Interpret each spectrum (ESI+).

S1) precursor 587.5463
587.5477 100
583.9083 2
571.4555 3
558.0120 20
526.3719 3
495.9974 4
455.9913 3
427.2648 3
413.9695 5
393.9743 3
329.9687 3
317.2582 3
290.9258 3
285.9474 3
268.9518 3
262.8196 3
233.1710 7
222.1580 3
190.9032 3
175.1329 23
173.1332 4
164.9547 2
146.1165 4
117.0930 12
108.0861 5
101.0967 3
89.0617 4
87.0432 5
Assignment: By mass alone: 173.1332 C13H17+, 101.0967 C6H13O+, 87.0432 C4H7O2+. No confident formula. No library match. Elutes at 9.3 min.

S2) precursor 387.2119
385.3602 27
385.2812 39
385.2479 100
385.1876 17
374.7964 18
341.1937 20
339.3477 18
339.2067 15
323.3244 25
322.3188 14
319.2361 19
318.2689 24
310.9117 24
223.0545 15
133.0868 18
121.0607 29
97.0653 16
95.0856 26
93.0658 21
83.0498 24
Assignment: Precursor loses CH4S to 339.2067. By mass alone: 97.0653 C6H9O+, 95.0856 C7H11+, 83.0498 C5H7O+. No confident formula. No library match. Elutes at 9.4 min.

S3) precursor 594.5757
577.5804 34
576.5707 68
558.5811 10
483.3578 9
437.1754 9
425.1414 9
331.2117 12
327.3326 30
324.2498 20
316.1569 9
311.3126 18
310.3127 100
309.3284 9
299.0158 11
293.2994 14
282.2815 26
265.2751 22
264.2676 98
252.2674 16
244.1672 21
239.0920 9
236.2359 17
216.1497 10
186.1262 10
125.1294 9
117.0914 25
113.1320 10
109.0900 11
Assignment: By mass alone: 117.0914 C6H13O2+, 113.1320 C8H17+. No confident formula. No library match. Elutes at 9.4 min.

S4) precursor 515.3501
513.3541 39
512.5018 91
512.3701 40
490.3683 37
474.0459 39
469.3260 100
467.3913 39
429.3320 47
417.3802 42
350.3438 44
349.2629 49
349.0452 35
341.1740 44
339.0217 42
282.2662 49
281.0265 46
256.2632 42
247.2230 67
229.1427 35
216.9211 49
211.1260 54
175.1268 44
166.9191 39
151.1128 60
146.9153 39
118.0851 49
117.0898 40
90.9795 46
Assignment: Best ion formula, uncertain: C28H52O6P+. A better scan would help confirm this. Elutes at 9.3 min.

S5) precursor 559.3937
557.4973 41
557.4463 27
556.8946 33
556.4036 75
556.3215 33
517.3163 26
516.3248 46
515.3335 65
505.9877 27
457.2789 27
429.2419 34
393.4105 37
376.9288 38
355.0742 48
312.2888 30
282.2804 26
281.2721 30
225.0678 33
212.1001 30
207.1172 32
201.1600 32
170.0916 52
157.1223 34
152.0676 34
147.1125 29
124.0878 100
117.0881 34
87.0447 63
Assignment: By mass alone: 170.0916 C7H12N3O2+, 157.1223 C9H17O2+, 147.1125 C6H15N2O2+, 87.0447 C4H7O2+. No confident formula. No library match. Elutes at 9.3 min.

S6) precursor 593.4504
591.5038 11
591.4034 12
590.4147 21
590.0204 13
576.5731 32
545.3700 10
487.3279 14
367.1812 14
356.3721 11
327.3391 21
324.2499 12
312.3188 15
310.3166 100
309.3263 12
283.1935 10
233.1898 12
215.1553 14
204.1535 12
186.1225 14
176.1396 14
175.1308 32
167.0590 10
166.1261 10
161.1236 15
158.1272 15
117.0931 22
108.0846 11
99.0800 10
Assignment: No confident formula. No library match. Elutes at 9.3 min.

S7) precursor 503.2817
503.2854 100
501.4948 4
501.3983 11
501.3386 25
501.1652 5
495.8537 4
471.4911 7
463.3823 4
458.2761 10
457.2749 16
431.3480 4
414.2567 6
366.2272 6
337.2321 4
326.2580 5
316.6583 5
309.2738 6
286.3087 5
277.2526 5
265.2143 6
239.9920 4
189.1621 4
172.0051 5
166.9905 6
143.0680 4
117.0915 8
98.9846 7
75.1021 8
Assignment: Precursor loses CH2O2 to 457.2749. By mass alone: 117.0915 C6H13O2+. No confident formula. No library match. Elutes at 9.3 min.

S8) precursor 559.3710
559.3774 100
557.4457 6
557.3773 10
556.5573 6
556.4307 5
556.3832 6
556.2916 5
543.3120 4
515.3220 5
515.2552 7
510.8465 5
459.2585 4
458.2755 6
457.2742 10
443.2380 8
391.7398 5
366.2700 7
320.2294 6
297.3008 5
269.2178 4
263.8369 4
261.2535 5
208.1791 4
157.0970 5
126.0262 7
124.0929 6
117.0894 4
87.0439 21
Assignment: By mass alone: 87.0439 C4H7O2+. No confident formula. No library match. Elutes at 9.4 min.

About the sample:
Instrument: maXis
Study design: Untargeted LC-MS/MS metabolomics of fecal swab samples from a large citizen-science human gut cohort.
Run type: blank
Title: AmericanGut3K dataset
MassIVE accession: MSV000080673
